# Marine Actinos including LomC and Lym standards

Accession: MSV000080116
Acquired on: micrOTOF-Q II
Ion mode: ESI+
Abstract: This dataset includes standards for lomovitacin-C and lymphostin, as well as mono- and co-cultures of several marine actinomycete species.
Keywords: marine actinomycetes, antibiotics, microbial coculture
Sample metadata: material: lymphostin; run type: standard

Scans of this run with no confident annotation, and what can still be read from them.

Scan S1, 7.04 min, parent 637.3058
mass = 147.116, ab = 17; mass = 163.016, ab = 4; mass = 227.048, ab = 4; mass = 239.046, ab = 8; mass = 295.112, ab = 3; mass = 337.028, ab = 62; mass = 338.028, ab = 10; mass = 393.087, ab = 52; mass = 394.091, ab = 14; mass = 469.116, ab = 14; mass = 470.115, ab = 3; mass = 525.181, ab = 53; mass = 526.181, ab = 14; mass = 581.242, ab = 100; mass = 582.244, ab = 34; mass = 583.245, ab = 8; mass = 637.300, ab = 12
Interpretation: Best ion formula, uncertain: C33H51O8P2+.
Ranked candidates for C33H50O8P2 [M+H]+: CC(C)(C)c1ccc(OP2(=O)OCC3(CO2)COP(=O)(Oc2ccc(C(C)(C)C)cc2C(C)(C)C)OC3)c(C(C)(C)C)c1: 47%; other: 53%
Peak formulas, by exact mass: 147.116: C11H15+; 163.016: C5H8O4P+; 393.087: C15H23O8P2+; 469.116: C21H27O8P2+ (C12H24 lost); 525.181: C25H35O8P2+ (C8H16 lost); 581.242: C29H43O8P2+ (C4H8 lost); 637.300: C33H51O8P2+ precursor

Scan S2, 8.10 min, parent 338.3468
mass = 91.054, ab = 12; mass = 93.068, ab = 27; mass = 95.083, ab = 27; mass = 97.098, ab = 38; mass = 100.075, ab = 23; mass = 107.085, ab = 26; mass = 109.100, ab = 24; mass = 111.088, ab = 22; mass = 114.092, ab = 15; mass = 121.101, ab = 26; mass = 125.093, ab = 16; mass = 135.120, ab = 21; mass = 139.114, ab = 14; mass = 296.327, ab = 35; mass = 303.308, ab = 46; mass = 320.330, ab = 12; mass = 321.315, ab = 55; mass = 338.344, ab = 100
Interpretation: Best ion formula, uncertain: C22H44NO+.
Peak formulas, by exact mass: 91.054: C7H7+; 93.068: C7H9+; 100.075: C5H10NO+; 107.085: C8H11+; 109.100: C8H13+; 114.092: C6H12NO+; 121.101: C9H13+; 303.308: C22H39+ (H2O + NH3 lost); 320.330: C22H42N+ (H2O lost); 321.315: C22H41O+ (NH3 lost); 338.344: C22H44NO+ precursor

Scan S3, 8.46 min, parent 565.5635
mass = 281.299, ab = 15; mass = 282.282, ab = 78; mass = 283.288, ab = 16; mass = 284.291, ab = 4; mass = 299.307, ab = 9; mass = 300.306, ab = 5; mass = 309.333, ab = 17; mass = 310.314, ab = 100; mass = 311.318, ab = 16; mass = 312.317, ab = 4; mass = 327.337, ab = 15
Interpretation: [M+H]+ of C36H72N2O2; probably N-[2-(hexadecanoylamino)ethyl]octadecanamide, CCCCCCCCCCCCCCCCCC(=O)NCCNC(=O)CCCCCCCCCCCCCCC or a near isomer. Likely class: Fatty Acyls.
Ranked candidates for C36H72N2O2 [M+H]+: N-[2-(hexadecanoylamino)ethyl]octadecanamide, CCCCCCCCCCCCCCCCCC(=O)NCCNC(=O)CCCCCCCCCCCCCCC: 73%; other: 27%
Peak formulas, by exact mass: 281.299: C18H37N2+; 282.282: C18H36NO+; 299.307: C18H39N2O+; 310.314: C20H40NO+; 327.337: C20H43N2O+

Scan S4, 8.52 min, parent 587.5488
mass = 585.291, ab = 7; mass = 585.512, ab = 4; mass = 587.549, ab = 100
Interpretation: Composition C36H72N2NaO2+; not identified further. Another ion of the same compound would help confirm this.
